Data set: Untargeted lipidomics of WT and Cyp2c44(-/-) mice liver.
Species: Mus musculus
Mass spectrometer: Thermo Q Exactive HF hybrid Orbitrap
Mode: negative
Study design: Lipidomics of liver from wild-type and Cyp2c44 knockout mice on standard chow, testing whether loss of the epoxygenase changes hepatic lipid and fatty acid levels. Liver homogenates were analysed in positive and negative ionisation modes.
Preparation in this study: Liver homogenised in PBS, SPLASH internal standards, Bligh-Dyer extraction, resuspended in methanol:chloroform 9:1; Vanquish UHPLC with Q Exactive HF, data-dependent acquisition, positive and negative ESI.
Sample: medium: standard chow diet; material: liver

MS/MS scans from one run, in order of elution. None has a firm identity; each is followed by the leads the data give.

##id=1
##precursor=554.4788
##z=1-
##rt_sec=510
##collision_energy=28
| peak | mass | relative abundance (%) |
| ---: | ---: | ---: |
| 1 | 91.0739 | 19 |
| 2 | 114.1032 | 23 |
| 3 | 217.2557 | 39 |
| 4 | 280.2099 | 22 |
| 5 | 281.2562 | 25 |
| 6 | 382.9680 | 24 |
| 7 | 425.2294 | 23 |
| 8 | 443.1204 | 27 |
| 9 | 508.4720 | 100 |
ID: Best ion formula, uncertain: C33H64NO5-. Much of the strong signal is not assigned to this ion.

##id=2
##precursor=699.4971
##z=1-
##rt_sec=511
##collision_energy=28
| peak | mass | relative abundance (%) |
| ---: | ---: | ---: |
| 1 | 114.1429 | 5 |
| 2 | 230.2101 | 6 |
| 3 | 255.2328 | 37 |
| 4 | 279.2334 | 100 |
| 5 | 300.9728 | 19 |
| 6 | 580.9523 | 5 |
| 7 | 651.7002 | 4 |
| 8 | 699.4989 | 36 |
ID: Ion C39H72O8P-, likely [M-H]- of C39H73O8P; structure open. Confidence 0.85.
Structure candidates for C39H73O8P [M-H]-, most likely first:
- CCCCCC=CCC=CCCCCCCCC(=O)OCC(COP(=O)(O)OCC)OC(=O)CCCCCCCCCCCCCCC (0.27)
- 1-palmitoyl-2-linoleoyl-glycero-3-phosphoethanol, CCCCCC=CCC=CCCCCCCCC(=O)OC(COC(=O)CCCCCCCCCCCCCCC)COP(=O)(O)OCC (0.23)
- CCCCCC=CCC=CCCCCCCCC(=O)OC(COC(=O)CCCCCCCCCCCCCCCC)COP(=O)(O)OC (0.10)
- CCCCCC=CCC=CCCCCCCCC(=O)OC(COC(=O)C(C)CCCCCCCCCCCCC)COP(=O)(O)OCC (0.09)
- none of these (0.31)
Peak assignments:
- 699.4989 = precursor
- 279.2334 = C18H31O2-
- 255.2328 = C16H31O2-

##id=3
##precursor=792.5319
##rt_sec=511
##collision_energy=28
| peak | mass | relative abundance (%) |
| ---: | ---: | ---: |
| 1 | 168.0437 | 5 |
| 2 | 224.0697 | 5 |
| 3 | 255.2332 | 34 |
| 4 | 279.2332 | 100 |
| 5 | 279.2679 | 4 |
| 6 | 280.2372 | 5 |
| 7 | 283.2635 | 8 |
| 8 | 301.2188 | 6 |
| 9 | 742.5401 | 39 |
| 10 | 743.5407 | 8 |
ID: Ion C42H80ClNO8P-, likely [M+Cl]- of C42H80NO8P; structure open. Confidence 0.84.
Peak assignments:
- 301.2188 = C20H29O2-
- 279.2332 = C18H31O2-
- 255.2332 = C16H31O2-

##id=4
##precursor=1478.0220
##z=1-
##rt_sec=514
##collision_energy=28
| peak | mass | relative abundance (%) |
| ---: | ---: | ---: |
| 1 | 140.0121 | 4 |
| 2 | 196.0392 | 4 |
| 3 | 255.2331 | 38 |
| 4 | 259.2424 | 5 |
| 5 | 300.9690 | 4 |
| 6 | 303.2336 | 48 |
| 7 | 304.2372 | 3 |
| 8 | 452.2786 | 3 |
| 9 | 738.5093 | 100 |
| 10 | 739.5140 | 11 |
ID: Best ion formula, uncertain: C82H147N2O16P2-. Another ion of the same compound would help confirm this. Much of the strong signal is not assigned to this ion.

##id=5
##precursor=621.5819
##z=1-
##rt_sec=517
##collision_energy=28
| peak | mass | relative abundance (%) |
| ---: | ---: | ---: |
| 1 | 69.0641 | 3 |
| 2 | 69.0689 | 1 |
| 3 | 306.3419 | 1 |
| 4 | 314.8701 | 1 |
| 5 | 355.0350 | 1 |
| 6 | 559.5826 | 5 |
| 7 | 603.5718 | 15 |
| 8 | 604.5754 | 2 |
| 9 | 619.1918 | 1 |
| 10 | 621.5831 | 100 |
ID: Mass differences fit H2O to 603.5718. Tentative formulas, best first: C40H77O4-, score 0.90. Top candidate: [M-H]- of C40H78O4. Assuming C40H77O4-: main product ions: 603.5718 C40H75O3-, 559.5826 C39H75O-. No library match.

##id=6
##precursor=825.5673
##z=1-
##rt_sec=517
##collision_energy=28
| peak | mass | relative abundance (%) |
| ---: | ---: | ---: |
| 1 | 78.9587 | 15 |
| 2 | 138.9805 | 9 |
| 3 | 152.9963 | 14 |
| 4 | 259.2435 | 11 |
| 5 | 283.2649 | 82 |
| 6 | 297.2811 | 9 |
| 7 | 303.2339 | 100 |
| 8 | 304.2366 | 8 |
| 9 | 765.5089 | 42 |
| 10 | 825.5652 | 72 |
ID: Best ion formula, uncertain: C46H82O10P-. Confidence 0.50.
Peak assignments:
- 825.5652 = precursor
- 765.5089 = C43H74O9P- loss of C3H8O
- 303.2339 = C20H31O2-
- 297.2811 = C19H37O2-
- 283.2649 = C18H35O2-
- 259.2435 = C19H31-
- 152.9963 = C3H6O5P-
- 138.9805 = C2H4O5P-
- 78.9587 = O3P-

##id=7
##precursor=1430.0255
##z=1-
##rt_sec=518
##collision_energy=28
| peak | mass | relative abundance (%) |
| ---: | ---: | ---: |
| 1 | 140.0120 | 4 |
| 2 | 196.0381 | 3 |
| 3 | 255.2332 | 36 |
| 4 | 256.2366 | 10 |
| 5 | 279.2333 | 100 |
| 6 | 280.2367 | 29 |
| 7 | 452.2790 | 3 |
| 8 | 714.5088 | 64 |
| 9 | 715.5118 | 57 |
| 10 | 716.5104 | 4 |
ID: Composition C78H147N2O16P2-; not identified further. Another ion of the same compound would help confirm this. Much of the strong signal is not assigned to this ion.

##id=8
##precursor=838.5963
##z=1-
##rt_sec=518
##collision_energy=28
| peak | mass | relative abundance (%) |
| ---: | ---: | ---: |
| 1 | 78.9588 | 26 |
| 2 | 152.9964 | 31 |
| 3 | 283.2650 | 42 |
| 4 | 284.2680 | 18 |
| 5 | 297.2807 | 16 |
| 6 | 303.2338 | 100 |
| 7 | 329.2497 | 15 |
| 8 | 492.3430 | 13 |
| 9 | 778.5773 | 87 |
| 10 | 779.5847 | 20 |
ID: Ion C47H85NO9P-, likely [M+HCOO]- of C46H84NO7P; structure open. Likely class: Glycerophospholipids. A better scan would help confirm this. Confidence 0.88.
Peak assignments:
- 779.5847 = C45H82NO7P-•
- 778.5773 = C45H81NO7P- loss of C2H4O2
- 329.2497 = C22H33O2-
- 303.2338 = C20H31O2-
- 297.2807 = C19H37O2-
- 283.2650 = C18H35O2-
- 152.9964 = C3H6O5P-
- 78.9588 = O3P-

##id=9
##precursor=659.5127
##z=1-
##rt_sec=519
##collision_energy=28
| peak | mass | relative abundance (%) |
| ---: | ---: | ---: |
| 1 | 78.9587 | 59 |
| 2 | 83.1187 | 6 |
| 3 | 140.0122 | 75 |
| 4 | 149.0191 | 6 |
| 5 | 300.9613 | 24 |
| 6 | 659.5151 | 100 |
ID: Ion C36H72N2O6P-, likely [M-H]- of C36H73N2O6P; structure open. Confidence 0.81.
Peak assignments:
- 659.5151 = precursor
- 140.0122 = C2H7NO4P-
- 78.9587 = O3P-

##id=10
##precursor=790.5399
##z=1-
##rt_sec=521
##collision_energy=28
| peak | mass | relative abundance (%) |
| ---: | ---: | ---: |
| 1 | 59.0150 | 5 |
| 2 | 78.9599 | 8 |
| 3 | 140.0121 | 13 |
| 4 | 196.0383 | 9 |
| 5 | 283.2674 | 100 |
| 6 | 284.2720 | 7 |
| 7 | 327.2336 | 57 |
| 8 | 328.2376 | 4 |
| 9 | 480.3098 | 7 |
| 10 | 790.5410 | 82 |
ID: Composition C45H77NO8P-; not identified further.

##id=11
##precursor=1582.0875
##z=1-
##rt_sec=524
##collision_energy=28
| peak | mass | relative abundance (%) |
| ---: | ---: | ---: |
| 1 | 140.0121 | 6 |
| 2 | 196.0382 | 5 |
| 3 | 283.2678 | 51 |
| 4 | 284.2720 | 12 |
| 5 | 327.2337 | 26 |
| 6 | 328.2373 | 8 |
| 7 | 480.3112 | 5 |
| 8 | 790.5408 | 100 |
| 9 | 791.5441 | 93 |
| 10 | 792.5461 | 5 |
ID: Composition C90H155N2O16P2-; not identified further. Another ion of the same compound would help confirm this. Much of the strong signal is not assigned to this ion.

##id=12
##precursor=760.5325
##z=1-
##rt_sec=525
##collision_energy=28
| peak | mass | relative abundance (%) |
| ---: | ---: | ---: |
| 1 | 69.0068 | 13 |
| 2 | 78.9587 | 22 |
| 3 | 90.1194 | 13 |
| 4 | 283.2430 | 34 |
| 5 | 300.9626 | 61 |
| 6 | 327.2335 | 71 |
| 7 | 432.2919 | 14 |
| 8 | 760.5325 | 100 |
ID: Composition C44H75NO7P-; not identified further. Likely class: Glycerophospholipids. A better scan would help confirm this. Confidence 0.95.
Peak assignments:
- 760.5325 = precursor
- 327.2335 = C22H31O2-
- 283.2430 = C21H31-
- 78.9587 = O3P-

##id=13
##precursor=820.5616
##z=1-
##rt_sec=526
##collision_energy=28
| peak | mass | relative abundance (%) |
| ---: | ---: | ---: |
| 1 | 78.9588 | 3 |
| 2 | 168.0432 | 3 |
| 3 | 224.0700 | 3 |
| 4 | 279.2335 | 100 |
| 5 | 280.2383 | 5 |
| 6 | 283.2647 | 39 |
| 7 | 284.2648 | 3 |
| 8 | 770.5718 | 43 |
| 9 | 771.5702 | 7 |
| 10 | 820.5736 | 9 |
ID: Tentatively the lipid PC 36:2 (C44H84NO8P, [M+Cl]-). Confidence 0.66.
Peak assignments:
- 820.5736 = precursor
- 283.2647 = C18H35O2-
- 279.2335 = C18H31O2-

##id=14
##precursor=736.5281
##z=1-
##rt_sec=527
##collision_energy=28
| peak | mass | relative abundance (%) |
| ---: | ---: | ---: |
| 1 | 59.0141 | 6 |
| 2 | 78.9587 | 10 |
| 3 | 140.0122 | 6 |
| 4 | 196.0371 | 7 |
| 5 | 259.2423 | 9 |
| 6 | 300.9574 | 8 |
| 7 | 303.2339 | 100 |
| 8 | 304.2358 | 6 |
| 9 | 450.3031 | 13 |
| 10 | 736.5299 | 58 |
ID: Best ion formula, uncertain: C42H75NO7P-.
Peak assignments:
- 736.5299 = precursor
- 303.2339 = C20H31O2-
- 140.0122 = C2H7NO4P-
- 78.9587 = O3P-
- 59.0141 = C2H3O2-

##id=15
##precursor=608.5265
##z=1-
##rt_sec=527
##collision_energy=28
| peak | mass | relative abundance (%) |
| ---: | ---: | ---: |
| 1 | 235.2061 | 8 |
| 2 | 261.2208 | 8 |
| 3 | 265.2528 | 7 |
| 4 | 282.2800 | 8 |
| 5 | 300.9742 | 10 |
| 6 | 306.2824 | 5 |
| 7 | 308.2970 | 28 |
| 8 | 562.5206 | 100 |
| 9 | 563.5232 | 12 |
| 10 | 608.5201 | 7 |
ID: Best ion formula, uncertain: C37H70NO5-. A better scan would help confirm this. Confidence 0.80.
Peak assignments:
- 608.5201 = precursor
- 562.5206 = C36H68NO3- loss of CH2O2
- 308.2970 = C20H38NO-
- 282.2800 = C18H36NO-
- 235.2061 = C16H27O-

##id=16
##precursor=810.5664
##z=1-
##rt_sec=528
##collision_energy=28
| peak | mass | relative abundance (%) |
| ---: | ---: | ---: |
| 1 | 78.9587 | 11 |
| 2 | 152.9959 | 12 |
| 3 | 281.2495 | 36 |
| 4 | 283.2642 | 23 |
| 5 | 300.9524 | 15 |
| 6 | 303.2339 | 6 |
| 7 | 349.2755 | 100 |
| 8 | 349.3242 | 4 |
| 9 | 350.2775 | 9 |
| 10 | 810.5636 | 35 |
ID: Tentatively the lipid PE O-38:5 (C43H78NO7P, [M+CH3COO]-). Another ion of the same compound would help confirm this. Confidence 0.55.
Peak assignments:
- 810.5636 = precursor
- 349.2755 = C22H37O3-
- 303.2339 = C20H31O2-
- 283.2642 = C18H35O2-
- 281.2495 = C18H33O2-
- 152.9959 = C3H6O5P-
- 78.9587 = O3P-

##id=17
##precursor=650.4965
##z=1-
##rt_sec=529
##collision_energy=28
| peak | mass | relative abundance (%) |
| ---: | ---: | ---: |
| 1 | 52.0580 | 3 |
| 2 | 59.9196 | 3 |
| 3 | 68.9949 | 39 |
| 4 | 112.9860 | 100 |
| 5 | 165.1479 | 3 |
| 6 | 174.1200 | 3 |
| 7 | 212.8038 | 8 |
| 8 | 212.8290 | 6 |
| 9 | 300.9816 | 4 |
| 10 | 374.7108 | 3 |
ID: Probably Cer 34:1;O2, C34H67NO3, as [M+CF3COO]-. Another ion of the same compound would help confirm this. Confidence 0.83.
Peak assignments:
- 112.9860 = C2F3O2-

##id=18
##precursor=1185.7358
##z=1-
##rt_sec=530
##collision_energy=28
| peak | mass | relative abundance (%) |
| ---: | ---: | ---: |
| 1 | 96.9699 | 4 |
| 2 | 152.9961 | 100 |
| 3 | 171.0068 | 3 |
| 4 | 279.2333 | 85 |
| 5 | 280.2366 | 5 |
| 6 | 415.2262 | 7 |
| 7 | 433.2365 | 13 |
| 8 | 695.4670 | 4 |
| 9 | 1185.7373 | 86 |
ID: Ion C63H111O16P2-, likely [M-H]- of C63H112O16P2; structure open. Confidence 0.74.
Structure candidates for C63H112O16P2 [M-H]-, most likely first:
- CCCCCC=CCC=CCCCCCCCC(=O)OCC(O)COP(=O)(O)OCC(O)COP(=O)(O)OCC(COC(=O)CCCCCCCC=CCC=CCCCCC)OC(=O)CCCCCCCC=CCC=CCCCCC (0.43)
- 1,2,2'-trilinoleoyl-,1'-monolysocardiolipin, CCCCCC=CCC=CCCCCCCCC(=O)OCC(COP(=O)(O)OCC(O)COP(=O)(O)OCC(CO)OC(=O)CCCCCCCC=CCC=CCCCCC)OC(=O)CCCCCCCC=CCC=CCCCCC (0.15)
- none of these (0.42)
Peak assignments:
- 1185.7373 = precursor
- 433.2365 = C21H38O7P-
- 415.2262 = C21H36O6P-
- 279.2333 = C18H31O2-
- 152.9961 = C3H6O5P-

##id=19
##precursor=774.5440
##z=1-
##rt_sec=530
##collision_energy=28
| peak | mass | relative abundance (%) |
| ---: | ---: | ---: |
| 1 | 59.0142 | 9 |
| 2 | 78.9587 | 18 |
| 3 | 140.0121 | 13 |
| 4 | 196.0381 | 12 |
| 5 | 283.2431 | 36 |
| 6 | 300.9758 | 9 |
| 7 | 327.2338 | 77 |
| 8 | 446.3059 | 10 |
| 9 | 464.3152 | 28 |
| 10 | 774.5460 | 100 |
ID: Tentatively the lipid PE O-40:7 (C45H78NO7P, [M-H]-). Confidence 0.57.
Peak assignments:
- 774.5460 = precursor
- 464.3152 = C23H47NO6P-
- 446.3059 = C23H45NO5P-
- 327.2338 = C22H31O2-
- 283.2431 = C21H31-
- 196.0381 = C5H11NO5P-
- 140.0121 = C2H7NO4P-
- 78.9587 = O3P-
- 59.0142 = C2H3O2-

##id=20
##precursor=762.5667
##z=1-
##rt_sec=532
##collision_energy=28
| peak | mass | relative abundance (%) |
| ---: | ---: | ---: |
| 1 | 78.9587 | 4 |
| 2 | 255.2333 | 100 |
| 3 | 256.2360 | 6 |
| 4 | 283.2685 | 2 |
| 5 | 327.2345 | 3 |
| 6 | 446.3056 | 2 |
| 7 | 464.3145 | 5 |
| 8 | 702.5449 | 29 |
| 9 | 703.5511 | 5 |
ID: Ion C41H81NO9P-, likely [M+HCOO]- of C40H80NO7P; structure open. Confidence 0.88.
Peak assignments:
- 702.5449 = C39H77NO7P- loss of C2H4O2
- 464.3145 = C23H47NO6P-
- 255.2333 = C16H31O2-
- 78.9587 = O3P-

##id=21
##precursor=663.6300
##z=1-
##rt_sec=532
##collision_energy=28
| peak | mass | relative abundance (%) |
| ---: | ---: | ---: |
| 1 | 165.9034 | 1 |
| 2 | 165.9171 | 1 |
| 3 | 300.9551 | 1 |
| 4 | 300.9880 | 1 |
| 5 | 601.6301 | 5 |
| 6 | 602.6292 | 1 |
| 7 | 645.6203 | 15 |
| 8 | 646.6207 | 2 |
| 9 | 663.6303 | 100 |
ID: Ion C43H83O4-, likely [M-H]- of C43H84O4; structure open. Confidence 0.76.
Structure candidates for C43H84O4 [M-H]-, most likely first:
- tritetracontanedioic acid, O=C(O)CCCCCCCCCCCCCCCCCCCCCCCCCCCCCCCCCCCCCCCCCC(=O)O (0.10)
- 2,2-bis(15-methylhexadecyl)nonanedioic acid, CC(C)CCCCCCCCCCCCCCC(CCCCCCCCCCCCCCC(C)C)(CCCCCCC(=O)O)C(=O)O (0.05)
- 2,2-bis(16-methylheptadecyl)heptanedioic acid, CC(C)CCCCCCCCCCCCCCCC(CCCCCCCCCCCCCCCC(C)C)(CCCCC(=O)O)C(=O)O (0.04)
- none of these (0.81)
Peak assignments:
- 663.6303 = precursor
- 645.6203 = C43H81O3- loss of H2O
- 601.6301 = C42H81O- loss of CH2O3

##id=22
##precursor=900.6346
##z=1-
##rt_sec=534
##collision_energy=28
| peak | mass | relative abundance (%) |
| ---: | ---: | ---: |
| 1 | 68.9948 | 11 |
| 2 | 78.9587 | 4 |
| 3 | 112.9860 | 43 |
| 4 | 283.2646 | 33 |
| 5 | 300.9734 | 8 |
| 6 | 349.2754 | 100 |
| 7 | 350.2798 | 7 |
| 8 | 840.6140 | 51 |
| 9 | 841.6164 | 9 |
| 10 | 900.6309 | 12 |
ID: Best ion formula, uncertain: C49H91NO11P-. Confidence 0.59.
Structure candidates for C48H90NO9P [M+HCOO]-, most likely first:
- CCCCCCCCCCCCCCCCCC(=O)OCC(COP(=O)([O-])OCC[N+](C)(C)C)OC(=O)CCCCCCCCCCc1oc(CCCCC)c(C)c1C (in silico) (0.13)
- none of these (0.87)
Peak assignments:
- 900.6309 = precursor
- 840.6140 = C47H87NO9P- loss of C2H4O2
- 349.2754 = C22H37O3-
- 283.2646 = C18H35O2-

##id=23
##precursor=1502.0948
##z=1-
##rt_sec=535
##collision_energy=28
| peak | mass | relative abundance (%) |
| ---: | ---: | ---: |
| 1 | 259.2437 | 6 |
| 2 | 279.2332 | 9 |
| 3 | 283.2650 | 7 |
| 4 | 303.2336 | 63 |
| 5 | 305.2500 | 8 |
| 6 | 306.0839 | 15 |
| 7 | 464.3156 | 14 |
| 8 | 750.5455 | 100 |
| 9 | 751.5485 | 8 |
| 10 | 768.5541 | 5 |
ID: Composition C86H155N2O14P2-; not identified further. Another ion of the same compound would help confirm this.

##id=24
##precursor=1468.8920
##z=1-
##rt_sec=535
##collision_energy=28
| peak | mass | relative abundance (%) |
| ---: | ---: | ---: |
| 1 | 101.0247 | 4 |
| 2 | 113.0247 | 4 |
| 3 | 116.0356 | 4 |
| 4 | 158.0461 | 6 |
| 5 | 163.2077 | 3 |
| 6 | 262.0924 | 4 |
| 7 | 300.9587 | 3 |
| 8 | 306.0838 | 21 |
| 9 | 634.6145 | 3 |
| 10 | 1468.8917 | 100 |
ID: Low-mass fragments fit 158.0461 C6H8NO4-, 116.0356 C4H6NO3-, 113.0247 C5H5O3-, 101.0247 C4H5O3-. Often a marker: 113.0247 (hexuronic acid or hexose fragment); isomers are possible. No formula scored well. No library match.

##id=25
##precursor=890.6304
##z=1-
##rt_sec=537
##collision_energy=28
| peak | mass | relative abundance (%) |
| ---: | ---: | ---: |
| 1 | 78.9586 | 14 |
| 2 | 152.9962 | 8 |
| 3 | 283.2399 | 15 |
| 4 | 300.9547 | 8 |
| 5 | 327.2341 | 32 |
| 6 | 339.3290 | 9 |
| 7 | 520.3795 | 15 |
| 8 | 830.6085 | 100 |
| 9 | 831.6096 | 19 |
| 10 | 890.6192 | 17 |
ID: Tentatively the lipid PC O-42:7 (C50H88NO7P, [M+HCOO]-). Confidence 0.63.
Peak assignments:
- 890.6192 = precursor
- 830.6085 = C49H85NO7P- loss of C2H4O2
- 327.2341 = C22H31O2-
- 152.9962 = C3H6O5P-
- 78.9586 = O3P-

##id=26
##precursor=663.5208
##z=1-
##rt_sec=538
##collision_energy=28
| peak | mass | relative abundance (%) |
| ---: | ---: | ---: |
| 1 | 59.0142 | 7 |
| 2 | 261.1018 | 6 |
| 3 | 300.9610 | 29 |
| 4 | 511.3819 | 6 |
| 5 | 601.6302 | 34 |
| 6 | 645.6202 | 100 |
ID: Reads as inorganic or metal-containing ion. Confidence 0.80.

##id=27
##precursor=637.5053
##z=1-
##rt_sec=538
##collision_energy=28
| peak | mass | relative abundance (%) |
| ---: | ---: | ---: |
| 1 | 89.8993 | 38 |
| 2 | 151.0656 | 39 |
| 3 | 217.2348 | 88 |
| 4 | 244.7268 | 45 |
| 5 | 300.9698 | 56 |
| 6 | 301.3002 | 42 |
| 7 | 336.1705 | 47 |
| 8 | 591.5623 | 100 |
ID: Best ion formula, uncertain: C36H68F3O5-. Another ion of the same compound would help confirm this.

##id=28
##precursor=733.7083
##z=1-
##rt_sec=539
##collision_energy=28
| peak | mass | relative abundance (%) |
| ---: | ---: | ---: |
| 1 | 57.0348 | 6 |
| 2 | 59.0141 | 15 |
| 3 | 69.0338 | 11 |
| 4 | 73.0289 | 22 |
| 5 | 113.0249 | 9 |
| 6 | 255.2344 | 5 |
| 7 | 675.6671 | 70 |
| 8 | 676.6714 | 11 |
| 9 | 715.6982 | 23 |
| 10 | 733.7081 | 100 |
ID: Tentatively the lipid FA 48:1;O2 (C48H94O4, [M-H]-). Confidence 0.58.
Peak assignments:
- 733.7081 = precursor
- 715.6982 = C48H91O3- loss of H2O
- 675.6671 = C45H87O3- loss of C3H6O
- 113.0249 = C5H5O3-
- 73.0289 = C3H5O2-
- 69.0338 = C4H5O-
- 59.0141 = C2H3O2-
- 57.0348 = C3H5O-

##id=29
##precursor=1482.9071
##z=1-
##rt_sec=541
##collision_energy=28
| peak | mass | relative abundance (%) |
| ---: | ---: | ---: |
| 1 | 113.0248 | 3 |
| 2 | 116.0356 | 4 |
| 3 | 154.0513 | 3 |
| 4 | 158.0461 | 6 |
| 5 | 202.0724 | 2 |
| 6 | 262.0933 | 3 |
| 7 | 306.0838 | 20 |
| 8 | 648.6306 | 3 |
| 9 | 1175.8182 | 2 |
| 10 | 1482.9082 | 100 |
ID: [M-H]- of C73H133N3O27; a weak lead is CCCCCCCCCCCCCC=CC(O)C(COC1OC(CO)C(OC2OC(CO)C(OC3OC(CO)C(O)C(O)C3NC(C)=O)C(OC3(C(=O)O)CC(O)C(NC(=O)CO)C(C(O)C(O)CO)O3)C2O)C(O)C1O)NC(=O)CCCCCCCCCCCCCCCCCCCCCCC or something close to it. Confidence 0.52.
Structure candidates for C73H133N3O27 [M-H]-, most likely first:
- CCCCCCCCCCCCCC=CC(O)C(COC1OC(CO)C(OC2OC(CO)C(OC3OC(CO)C(O)C(O)C3NC(C)=O)C(OC3(C(=O)O)CC(O)C(NC(=O)CO)C(C(O)C(O)CO)O3)C2O)C(O)C1O)NC(=O)CCCCCCCCCCCCCCCCCCCCCCC (0.19)
- none of these (0.81)
Peak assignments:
- 1482.9082 = precursor
- 306.0838 = C11H16NO9-
- 262.0933 = C10H16NO7-
- 202.0724 = C8H12NO5-
- 158.0461 = C6H8NO4-
- 154.0513 = C7H8NO3-
- 116.0356 = C4H6NO3-
- 113.0248 = C5H5O3-

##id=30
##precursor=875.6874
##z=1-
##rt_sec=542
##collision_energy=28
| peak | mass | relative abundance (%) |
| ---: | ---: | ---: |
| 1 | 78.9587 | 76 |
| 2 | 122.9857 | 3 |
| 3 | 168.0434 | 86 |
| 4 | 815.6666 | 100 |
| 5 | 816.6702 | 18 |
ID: Probably SM 42:1;O3, C47H95N2O7P, as [M+HCOO]-. Confidence 0.84.
Peak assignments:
- 815.6666 = C46H92N2O7P- loss of C2H4O2
- 168.0434 = C4H11NO4P-
- 78.9587 = O3P-

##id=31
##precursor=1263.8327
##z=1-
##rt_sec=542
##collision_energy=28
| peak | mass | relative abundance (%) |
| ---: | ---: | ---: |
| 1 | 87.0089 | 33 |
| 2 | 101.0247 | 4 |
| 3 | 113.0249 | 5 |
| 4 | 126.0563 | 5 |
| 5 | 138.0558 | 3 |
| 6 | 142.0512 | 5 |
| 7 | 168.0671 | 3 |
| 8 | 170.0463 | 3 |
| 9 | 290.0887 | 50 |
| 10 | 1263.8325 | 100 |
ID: Ion C65H119N2O21-, likely [M-H]- of C65H120N2O21; structure open. Confidence 0.90.
Structure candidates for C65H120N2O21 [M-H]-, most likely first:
- GM3 d18:1/24:0, CCCCCCCCCCCCCC=CC(O)C(COC1OC(CO)C(OC2OC(CO)C(O)C(OC3(C(=O)O)CC(O)C(NC(C)=O)C(C(O)C(O)CO)O3)C2O)C(O)C1O)NC(=O)CCCCCCCCCCCCCCCCCCCCCCC (0.28)
- GM3 d20:1/22:0, CCCCCCCCCCCCCCCC=CC(O)C(COC1OC(CO)C(OC2OC(CO)C(O)C(OC3(C(=O)O)CC(O)C(NC(C)=O)C(C(O)C(O)CO)O3)C2O)C(O)C1O)NC(=O)CCCCCCCCCCCCCCCCCCCCC (0.10)
- none of these (0.62)
Peak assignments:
- 1263.8325 = precursor
- 290.0887 = C11H16NO8-
- 170.0463 = C7H8NO4-
- 168.0671 = C8H10NO3-
- 142.0512 = C6H8NO3-
- 138.0558 = C7H8NO2-
- 126.0563 = C6H8NO2-
- 113.0249 = C5H5O3-
- 101.0247 = C4H5O3-
- 87.0089 = C3H3O3-

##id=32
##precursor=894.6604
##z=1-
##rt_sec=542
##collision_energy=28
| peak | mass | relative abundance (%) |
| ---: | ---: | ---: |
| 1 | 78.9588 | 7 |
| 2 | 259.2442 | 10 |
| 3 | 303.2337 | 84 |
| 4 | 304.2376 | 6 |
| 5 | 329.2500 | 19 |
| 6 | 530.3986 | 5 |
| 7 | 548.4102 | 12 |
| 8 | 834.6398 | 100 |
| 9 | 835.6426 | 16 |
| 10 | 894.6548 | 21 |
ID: Ion C51H93NO9P-, likely [M+HCOO]- of C50H92NO7P; structure open. Confidence 0.86.
Peak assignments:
- 894.6548 = precursor
- 834.6398 = C49H89NO7P- loss of C2H4O2
- 548.4102 = C29H59NO6P-
- 530.3986 = C29H57NO5P-
- 329.2500 = C22H33O2-
- 303.2337 = C20H31O2-
- 259.2442 = C19H31-
- 78.9588 = O3P-

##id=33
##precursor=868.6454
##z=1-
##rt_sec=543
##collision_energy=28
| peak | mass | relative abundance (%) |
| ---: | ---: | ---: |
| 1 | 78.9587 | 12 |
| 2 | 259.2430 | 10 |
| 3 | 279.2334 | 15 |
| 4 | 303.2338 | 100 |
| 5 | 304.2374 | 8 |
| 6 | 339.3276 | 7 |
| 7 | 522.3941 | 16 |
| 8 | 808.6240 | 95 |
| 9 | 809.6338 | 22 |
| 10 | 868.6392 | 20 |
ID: Tentatively the lipid PC O-40:4 (C48H90NO7P, [M+HCOO]-). Confidence 0.69.
Peak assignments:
- 868.6392 = precursor
- 809.6338 = C47H88NO7P-•
- 808.6240 = C47H87NO7P- loss of C2H4O2
- 522.3941 = C27H57NO6P-
- 339.3276 = C22H43O2-
- 303.2338 = C20H31O2-
- 279.2334 = C18H31O2-
- 259.2430 = C19H31-
- 78.9587 = O3P-

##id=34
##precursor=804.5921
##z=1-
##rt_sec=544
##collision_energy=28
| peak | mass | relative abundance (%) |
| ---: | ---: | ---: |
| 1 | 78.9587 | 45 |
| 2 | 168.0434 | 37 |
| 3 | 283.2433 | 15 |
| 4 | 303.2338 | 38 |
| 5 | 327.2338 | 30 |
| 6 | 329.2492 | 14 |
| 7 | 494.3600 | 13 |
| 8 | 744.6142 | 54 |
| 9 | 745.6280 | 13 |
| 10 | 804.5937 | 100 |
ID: Best ion formula, uncertain: C47H83NO7P-. Confidence 0.83.
Peak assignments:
- 804.5937 = precursor
- 329.2492 = C22H33O2-
- 327.2338 = C22H31O2-
- 303.2338 = C20H31O2-
- 283.2433 = C21H31-
- 168.0434 = C4H11NO4P-
- 78.9587 = O3P-
